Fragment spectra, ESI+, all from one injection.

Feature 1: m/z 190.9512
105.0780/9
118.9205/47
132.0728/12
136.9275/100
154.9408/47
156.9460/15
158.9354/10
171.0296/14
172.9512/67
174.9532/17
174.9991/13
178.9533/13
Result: Reads as inorganic or metal-containing ion. A better scan would help confirm this. (p = 0.77). RT 4.7 min.

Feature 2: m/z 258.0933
97.9914/6
98.0586/5 = C5H8NO+ (C3H13O3PS lost)
98.9734/7
98.9857/6 = H4O4P+ (C8H17NS lost)
104.1071/96 = C5H14NO+ (C3H7O3PS lost)
116.0708/6
125.0007/73 = C2H6O4P+ (C6H15NS lost)
125.0693/9
140.0670/11
143.0049/10
155.0798/11
166.0616/20 = C5H13NO3P+ (C3H8OS lost)
181.0217/9
181.0970/14 = C7H18O3P+ (CH3NOS lost)
184.0732/100 = C5H15NO4P+ (C3H6S lost)
185.0833/13
186.0745/6
199.1037/17
Result: Best ion formula, uncertain: C8H21NO4PS+. (p = 0.68). RT 1.1 min.

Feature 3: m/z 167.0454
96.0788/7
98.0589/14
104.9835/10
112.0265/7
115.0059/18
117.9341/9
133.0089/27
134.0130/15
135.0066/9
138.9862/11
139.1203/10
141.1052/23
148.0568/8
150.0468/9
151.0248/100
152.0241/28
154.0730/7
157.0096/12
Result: Candidate ion formulas, none certain: C7H7N2O3+ (score 0.08, explains 21%). RT 7.9 min.

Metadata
Species named by the depositors: Colostethus panamansis
MS platform: maXis
Study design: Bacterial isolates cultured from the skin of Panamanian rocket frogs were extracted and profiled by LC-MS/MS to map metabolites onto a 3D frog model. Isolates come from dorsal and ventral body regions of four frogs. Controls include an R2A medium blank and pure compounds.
Medium: R2A broth
Extract: ethyl acetate
Setting: ventral skin
Dataset: 3D molecular cartography of the Panamanian rocket frog Colostethus panamansis (Dendrobatidae)
Tags: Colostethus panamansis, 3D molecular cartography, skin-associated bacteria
